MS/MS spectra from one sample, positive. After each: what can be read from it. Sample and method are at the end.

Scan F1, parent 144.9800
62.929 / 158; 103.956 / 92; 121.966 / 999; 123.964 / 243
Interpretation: Likely inorganic or metal-containing ion. It comes off at 5.3 min.

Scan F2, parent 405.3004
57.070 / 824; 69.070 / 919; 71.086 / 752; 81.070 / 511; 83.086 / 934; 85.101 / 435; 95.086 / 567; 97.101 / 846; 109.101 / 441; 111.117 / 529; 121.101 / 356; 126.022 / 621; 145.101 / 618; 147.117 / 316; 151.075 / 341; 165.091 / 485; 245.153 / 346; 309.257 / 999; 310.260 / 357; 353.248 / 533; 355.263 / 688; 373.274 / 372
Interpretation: Tentative composition C25H41O4+. It comes off at 5.3 min.
Annotated peaks: 57.070 = C4H9+ | 69.070 = C5H9+ | 71.086 = C5H11+ | 81.070 = C6H9+ | 83.086 = C6H11+ | 85.101 = C6H13+ | 95.086 = C7H11+ | 97.101 = C7H13+ | 109.101 = C8H13+ | 111.117 = C8H15+ | 121.101 = C9H13+ | 145.101 = C11H13+ | 147.117 = C11H15+ | 151.075 = C9H11O2+ | 165.091 = C10H13O2+ | 245.153 = C16H21O2+ | 309.257 = C23H33+ loss of C2H8O4 | 353.248 = C24H33O2+ loss of CH8O2 | 355.263 = C24H35O2+ loss of CH6O2 | 373.274 = C24H37O3+ loss of CH4O

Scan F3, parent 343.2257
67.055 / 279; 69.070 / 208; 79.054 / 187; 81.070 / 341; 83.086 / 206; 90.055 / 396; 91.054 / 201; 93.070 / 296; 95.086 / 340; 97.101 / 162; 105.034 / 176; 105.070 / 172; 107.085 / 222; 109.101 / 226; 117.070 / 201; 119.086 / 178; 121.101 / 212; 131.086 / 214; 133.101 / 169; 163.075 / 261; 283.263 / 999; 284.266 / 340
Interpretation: Tentative composition C22H31O3+. It comes off at 5.3 min.
Annotated peaks: 67.055 = C5H7+ | 69.070 = C5H9+ | 79.054 = C6H7+ | 81.070 = C6H9+ | 83.086 = C6H11+ | 91.054 = C7H7+ | 93.070 = C7H9+ | 95.086 = C7H11+ | 97.101 = C7H13+ | 105.034 = C7H5O+ | 105.070 = C8H9+ | 107.085 = C8H11+ | 109.101 = C8H13+ | 117.070 = C9H9+ | 119.086 = C9H11+ | 121.101 = C9H13+ | 131.086 = C10H11+ | 133.101 = C10H13+ | 163.075 = C10H11O2+

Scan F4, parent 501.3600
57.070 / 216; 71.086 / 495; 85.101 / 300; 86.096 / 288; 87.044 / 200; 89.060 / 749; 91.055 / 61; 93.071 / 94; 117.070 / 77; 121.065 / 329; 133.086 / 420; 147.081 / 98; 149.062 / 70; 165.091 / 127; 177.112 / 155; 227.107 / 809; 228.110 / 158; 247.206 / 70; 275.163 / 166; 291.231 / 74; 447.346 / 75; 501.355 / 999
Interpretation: By mass alone: 117.070 C9H9+, 93.071 C7H9+, 91.055 C7H7+, 89.060 C4H9O2+, 87.044 C4H7O2+, 86.096 C5H12N+, 85.101 C6H13+, 71.086 C5H11+, 57.070 C4H9+. Often a marker: 89.060 (polyethylene glycol unit), 86.096 (leucine or isoleucine immonium); isomers are possible. No formula scored well. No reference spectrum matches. It comes off at 5.3 min.

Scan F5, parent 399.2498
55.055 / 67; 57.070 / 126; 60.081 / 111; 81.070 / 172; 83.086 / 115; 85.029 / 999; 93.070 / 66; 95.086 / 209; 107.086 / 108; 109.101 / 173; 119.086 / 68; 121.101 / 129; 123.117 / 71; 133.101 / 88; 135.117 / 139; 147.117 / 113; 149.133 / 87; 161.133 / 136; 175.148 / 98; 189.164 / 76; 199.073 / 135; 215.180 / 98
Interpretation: Likely Tri(butoxyethyl)phosphate, CCCCOCCOP(=O)(OCCOCCCC)OCCOCCCC (C18H39O7P, [M+H]+). It comes off at 5.4 min.
Annotated peaks: 55.055 = C4H7+ | 57.070 = C4H9+ | 81.070 = C6H9+ | 83.086 = C6H11+ | 85.029 = C4H5O2+ | 93.070 = C7H9+ | 95.086 = C7H11+ | 107.086 = C8H11+ | 109.101 = C8H13+ | 119.086 = C9H11+ | 121.101 = C9H13+ | 123.117 = C9H15+ | 133.101 = C10H13+ | 135.117 = C10H15+ | 147.117 = C11H15+ | 149.133 = C11H17+ | 161.133 = C12H17+ | 175.148 = C13H19+ | 189.164 = C14H21+ | 199.073 = C6H16O5P+ | 215.180 = C16H23+
Chance of each structure for C18H39O7P [M+H]+: Tri(butoxyethyl)phosphate, CCCCOCCOP(=O)(OCCOCCCC)OCCOCCCC 83% | not listed 17%

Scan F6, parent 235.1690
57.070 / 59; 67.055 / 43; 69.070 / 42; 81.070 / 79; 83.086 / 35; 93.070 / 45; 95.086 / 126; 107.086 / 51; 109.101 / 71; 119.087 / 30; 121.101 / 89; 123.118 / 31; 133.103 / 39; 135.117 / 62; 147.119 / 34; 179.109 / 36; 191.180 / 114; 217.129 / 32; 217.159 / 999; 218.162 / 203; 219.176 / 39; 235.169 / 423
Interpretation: Tentatively Valerenic acid, CC(=CC1CCC(C)C2CCC(C)=C12)C(=O)O or a related isomer (C15H22O2, [M+H]+). It comes off at 5.4 min.
Annotated peaks: 57.070 = C4H9+ | 67.055 = C5H7+ | 69.070 = C5H9+ | 81.070 = C6H9+ | 93.070 = C7H9+ | 95.086 = C7H11+ | 107.086 = C8H11+ | 109.101 = C8H13+ | 121.101 = C9H13+ | 135.117 = C10H15+ | 191.180 = C14H23+ loss of CO2 | 217.159 = C15H21O+ loss of H2O | 235.169 = C15H23O2+ precursor
Chance of each structure for C15H22O2 [M+H]+: Valerenic acid, CC(=CC1CCC(C)C2CCC(C)=C12)C(=O)O 42% | not listed 58%

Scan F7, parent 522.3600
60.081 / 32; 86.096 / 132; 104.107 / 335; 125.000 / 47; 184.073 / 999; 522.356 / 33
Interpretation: By mass alone: 104.107 C5H14NO+, 86.096 C5H12N+. Often a marker: 104.107 (choline); isomers are possible. No formula scored well. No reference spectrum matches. It comes off at 5.4 min.

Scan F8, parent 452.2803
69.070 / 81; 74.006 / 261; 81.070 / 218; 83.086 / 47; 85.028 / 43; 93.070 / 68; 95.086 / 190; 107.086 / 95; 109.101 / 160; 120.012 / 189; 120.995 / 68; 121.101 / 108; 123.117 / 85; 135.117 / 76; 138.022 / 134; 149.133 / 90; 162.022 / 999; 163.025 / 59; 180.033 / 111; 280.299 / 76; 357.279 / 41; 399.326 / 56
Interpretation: [M+H]+ of C25H41NO4S; best candidate, uncertain: CC(=O)NC(CS(=O)CC=C(C)CCC=C(C)CCC=C(C)CCC=C(C)C)C(=O)O. It comes off at 5.4 min.
Annotated peaks: 69.070 = C5H9+ | 74.006 = C2H4NS+ | 81.070 = C6H9+ | 83.086 = C6H11+ | 85.028 = C4H5O2+ | 93.070 = C7H9+ | 95.086 = C7H11+ | 107.086 = C8H11+ | 109.101 = C8H13+ | 120.012 = C3H6NO2S+ | 120.995 = C3H5O3S+ | 121.101 = C9H13+ | 123.117 = C9H15+ | 135.117 = C10H15+ | 138.022 = C3H8NO3S+ | 149.133 = C11H17+ | 162.022 = C5H8NO3S+ | 180.033 = C5H10NO4S+ | 280.299 = C19H38N+ | 357.279 = C24H37O2+ loss of CH5NO2S
Chance of each structure for C25H41NO4S [M+H]+: CC(=O)NC(CS(=O)CC=C(C)CCC=C(C)CCC=C(C)CCC=C(C)C)C(=O)O 52% | not listed 48%

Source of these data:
Source: Mus musculus
Instrument: Q Exactive
Health: healthy
Material: feces
Genotype: Ldlr knockout
Time: age 11 weeks
Medium: high-fat diet
Method: RPLC positive mode Q Exactive
Treatment: air (control)
Data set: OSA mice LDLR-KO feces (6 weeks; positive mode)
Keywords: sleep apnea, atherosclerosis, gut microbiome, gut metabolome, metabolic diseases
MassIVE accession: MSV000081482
